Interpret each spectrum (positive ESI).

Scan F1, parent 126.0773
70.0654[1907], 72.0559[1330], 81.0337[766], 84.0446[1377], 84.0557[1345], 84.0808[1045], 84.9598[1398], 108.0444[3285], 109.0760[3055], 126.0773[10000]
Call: Ion C4H8N5+, likely [M+H]+ of C4H7N5; structure open. Elutes at 20 s.

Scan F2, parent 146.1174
60.0812[4143] <C3H10N+ (loss of C4H6O2)>, 84.0445[2152] <C4H6NO+ (loss of C3H10O)>, 84.0809[5151] <C5H10N+ (loss of C2H6O2)>, 87.0441[8276] <C4H7O2+ (loss of C3H9N)>, 91.0542[1646], 119.0491[10000], 128.1069[1177] <C7H14NO+ (loss of H2O)>, 130.0499[1683], 130.0862[1829] <C6H12NO2+ (loss of CH4)>, 146.1175[9287] <precursor>
Call: Composition C7H16NO2+; not identified further. (p = 1.00). Elutes at 20 s.

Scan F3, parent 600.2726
70.0654[4590] <C4H8N+>, 84.0809[960] <C5H10N+>, 87.0554[2925] <C3H7N2O+>, 115.0503[1733] <C4H7N2O2+>, 129.1022[4187] <C6H13N2O+>, 130.0499[971] <C5H8NO3+>, 147.0764[3840] <C5H11N2O3+>, 226.1186[2903] <C10H16N3O3+>, 229.0931[1364] <C8H13N4O4+>, 244.1291[10000] <C10H18N3O4+>
Call: Ion C23H38N9O10+, likely [M+H]+ of C23H37N9O10; structure open. Class: Polypeptides. (p = 0.89). Elutes at 21 s.

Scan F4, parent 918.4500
70.0654[8799] <C4H8N+>, 98.0598[1039] <C5H8NO+>, 126.0550[3113] <C6H8NO2+>, 127.0866[8057] <C6H11N2O+>, 155.0817[10000] <C7H11N2O2+>, 167.0814[774] <C8H11N2O2+>, 167.1185[928] <C9H15N2O+>, 244.1296[949], 252.1340[3196] <C12H18N3O3+>, 579.7177[884]
Call: Tentative composition C49H60N9O9+. (p = 0.73). Elutes at 33 s.

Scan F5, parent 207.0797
55.0547[728] <C4H7+>, 88.0217[824] <C3H6NS+>, 101.0598[1998] <C5H9O2+>, 113.0168[1644] <C4H5N2S+ (loss of C3H10O3)>, 130.0322[2211] <C5H8NOS+ (loss of C2H7NO2)>, 132.0478[10000] <C5H10NOS+ (loss of C2H5NO2)>, 139.0322[792] <C6H7N2S+ (loss of CH8O3)>, 157.0431[1528] <C6H9N2OS+ (loss of CH6O2)>, 189.0692[1677] <C7H13N2O2S+ (loss of H2O)>, 207.0802[2622] <precursor>
Call: Ion C7H15N2O3S+, likely [M+H]+ of C7H14N2O3S; structure open. (p = 0.88). Elutes at 55 s.

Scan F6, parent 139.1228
72.0811[8848] <C4H10N+ (loss of C4H5N)>, 72.9374[876], 74.0967[3469] <C4H12N+ (loss of C4H3N)>, 80.0497[837] <C5H6N+ (loss of C3H9N)>, 80.9452[1874], 98.9557[787], 115.9700[1252], 116.9660[10000], 122.0965[4885] <C8H12N+ (loss of NH3)>, 139.1230[649] <precursor>
Call: Composition C8H15N2+; not identified further. (p = 0.99). Elutes at 60 s.

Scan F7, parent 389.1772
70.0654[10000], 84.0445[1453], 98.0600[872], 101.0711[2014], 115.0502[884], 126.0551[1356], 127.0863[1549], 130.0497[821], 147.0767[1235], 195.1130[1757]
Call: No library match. Tentative formulas, best first: C14H25N6O7+ (score 0.08, explains 94%). Small ions: 147.0767 C5H11N2O3+, 130.0497 C5H8NO3+, 126.0551 C6H8NO2+, 115.0502 C4H7N2O2+, 101.0711 C4H9N2O+, 98.0600 C5H8NO+, 84.0445 C4H6NO+, 70.0654 C4H8N+. Possible markers: 70.0654 (proline immonium). Elutes at 129 s.

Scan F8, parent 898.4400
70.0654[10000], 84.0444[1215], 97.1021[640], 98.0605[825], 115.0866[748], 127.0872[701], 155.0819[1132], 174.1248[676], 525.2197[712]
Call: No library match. No confident formula. Small ions: 155.0819 C7H11N2O2+, 127.0872 C6H11N2O+, 115.0866 C5H11N2O+, 98.0605 C5H8NO+, 84.0444 C4H6NO+, 70.0654 C4H8N+. Possible markers: 70.0654 (proline immonium). Elutes at 177 s.

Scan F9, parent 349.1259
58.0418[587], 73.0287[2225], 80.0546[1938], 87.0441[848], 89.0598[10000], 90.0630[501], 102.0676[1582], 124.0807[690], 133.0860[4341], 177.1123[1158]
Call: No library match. Tentative formulas, best first: C16H22NaO7+ (score 0.19, explains 71%); C11H26O10P+ (score 0.13, explains 74%). Small ions: 133.0860 C6H13O3+, 89.0598 C4H9O2+, 87.0441 C4H7O2+, 73.0287 C3H5O2+. Possible markers: 133.0860 (polyethylene glycol unit), 89.0598 (polyethylene glycol unit). Elutes at 190 s.

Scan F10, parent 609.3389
70.0655[6626] <C4H8N+>, 87.0441[1337] <C4H7O2+>, 89.0598[10000], 98.0600[1525] <C5H8NO+>, 126.0550[1904] <C6H8NO2+>, 133.0860[4854], 155.0813[1678] <C7H11N2O2+>, 172.1120[1420] <C12H14N+>, 177.1123[1238], 195.1127[1370] <C10H15N2O2+>
Call: Tentative composition C32H45N6O6+. Another ion of the same compound would help confirm this. (p = 0.56). Elutes at 201 s.

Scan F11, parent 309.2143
59.0496[270] <C3H7O+>, 126.0526[5972] <C4H9NNaO2+>, 127.1117[265] <C8H15O+ (piece *C(=O)CCCCCCC)>, 184.1696[5264] <C11H22NO+ (piece *CCCNC(=O)CCCCCCC)>, 185.1729[344], 206.1516[5322] <C11H21NNaO+>, 207.1546[275], 251.2094[6118] <C13H28N2NaO+ (piece *[N+](C)(C)CCCNC(=O)CCCCCCC)>, 252.2128[560], 309.2144[10000] <precursor>
Call: Likely carboxymethyl-dimethyl-[3-(octanoylamino)propyl]azanium, CCCCCCCC(=O)NCCC[N+](C)(C)CC(=O)[O-] (C15H30N2O3, [M+Na]+). Class: Carboxylic acids and derivatives. (p = 0.71). Elutes at 204 s.
Chance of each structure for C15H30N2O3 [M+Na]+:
- carboxymethyl-dimethyl-[3-(octanoylamino)propyl]azanium, CCCCCCCC(=O)NCCC[N+](C)(C)CC(=O)[O-], p=0.71
- something else, p=0.29

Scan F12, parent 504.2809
70.0655[10000] <C4H8N+>, 72.0812[765] <C4H10N+>, 89.0598[5049], 98.0598[2595] <C5H8NO+>, 126.0550[2876] <C6H8NO2+>, 133.0861[2969], 195.1133[1223] <C10H15N2O2+>, 213.1236[4319] <C10H17N2O3+>, 310.1757[3638] <C15H24N3O4+>, 504.2806[827] <precursor>
Call: [M+H]+ of C25H37N5O6; a weak lead is O=C(O)C1CCCN1C(=O)C1CCCN1C(=O)C1CCCN1C(=O)C1CCCN1C(=O)C1CCCN1 or something close to it. (p = 0.52). Elutes at 205 s.
Chance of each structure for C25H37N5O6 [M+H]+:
- O=C(O)C1CCCN1C(=O)C1CCCN1C(=O)C1CCCN1C(=O)C1CCCN1C(=O)C1CCCN1, p=0.44
- something else, p=0.56

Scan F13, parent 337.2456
126.0525[6216] <C4H9NNaO2+>, 155.1430[201], 212.2009[4287] <C13H26NO+ (piece *CCCNC(=O)CCCCCCCCC)>, 213.2045[309], 234.1828[5171] <C13H25NNaO+>, 235.1865[331], 279.2404[6372] <C15H32N2NaO+ (piece *[N+](C)(C)CCCNC(=O)CCCCCCCCC)>, 280.2436[457], 337.2459[10000] <precursor>
Call: Likely 2-[3-(decanoylamino)propyl-dimethylazaniumyl]acetate, CCCCCCCCCC(=O)NCCC[N+](C)(C)CC(=O)[O-] (C17H34N2O3, [M+Na]+). (p = 0.72). Elutes at 254 s.
Chance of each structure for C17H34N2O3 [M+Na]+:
- 2-[3-(decanoylamino)propyl-dimethylazaniumyl]acetate, CCCCCCCCCC(=O)NCCC[N+](C)(C)CC(=O)[O-], p=0.72
- something else, p=0.28

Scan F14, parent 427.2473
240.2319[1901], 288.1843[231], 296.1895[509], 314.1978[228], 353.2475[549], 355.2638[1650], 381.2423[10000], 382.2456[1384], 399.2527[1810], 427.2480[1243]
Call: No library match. No confident formula. Losses from the precursor: CO to 399.2527, CH2O2 to 381.2423. Elutes at 296 s.

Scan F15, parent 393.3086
65.9554[378], 66.0093[352], 126.0526[5234] <C4H9NNaO2+>, 216.0356[539], 268.2636[1727] <C17H34NO+>, 290.2442[4143] <C17H33NNaO+>, 335.3032[5112] <C19H40N2NaO+ (loss of C2H2O2)>, 393.3087[10000] <precursor>
Call: Likely Myristamidopropyl betaine, CCCCCCCCCCCCCC(=O)NCCC[N+](C)(C)CC(=O)[O-] or a close isomer (C21H42N2O3, [M+Na]+). Class: Carboxylic acids and derivatives. (p = 0.74). Elutes at 336 s.
Chance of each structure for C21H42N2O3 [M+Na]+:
- Myristamidopropyl betaine, CCCCCCCCCCCCCC(=O)NCCC[N+](C)(C)CC(=O)[O-], p=0.74
- something else, p=0.26

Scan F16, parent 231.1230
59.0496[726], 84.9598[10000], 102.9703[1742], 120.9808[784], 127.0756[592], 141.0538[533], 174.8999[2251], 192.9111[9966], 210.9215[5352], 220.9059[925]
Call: Tentative composition C11H19O5+. Another ion of the same compound would help confirm this. Much of the strong signal is not assigned to this ion. Elutes at 357 s.

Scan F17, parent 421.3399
110.9611[309], 126.0525[6343] <C4H9NNaO2+>, 140.0669[319], 180.2050[330], 199.1075[367], 219.1000[344], 296.2948[1831] <C19H38NO+>, 318.2770[4133] <C19H37NNaO+>, 363.3344[5264] <C21H44N2NaO+ (loss of C2H2O2)>, 421.3396[10000] <precursor>
Call: Likely pendecamaine, CCCCCCCCCCCCCCCC(=O)NCCC[N+](C)(C)CC(=O)[O-] or a close isomer (C23H46N2O3, [M+Na]+). (p = 0.78). Elutes at 375 s.
Chance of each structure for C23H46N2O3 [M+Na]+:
- pendecamaine, CCCCCCCCCCCCCCCC(=O)NCCC[N+](C)(C)CC(=O)[O-], p=0.78
- something else, p=0.22

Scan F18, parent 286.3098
58.0656[6533] <C3H8N+>, 62.0605[729] <C2H8NO+>, 96.0371[647], 116.8775[652], 207.1560[655], 241.7992[699], 286.3099[10000] <precursor>
Call: Tentative composition C18H40NO+. (p = 0.87). Elutes at 417 s.

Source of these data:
Organism: Homo sapiens
Mass spectrometer: Q Exactive
Sample: time: 10:00 h; material: saliva; extract: 80% methanol
Title: SEED - Saliva Dataset
Accession: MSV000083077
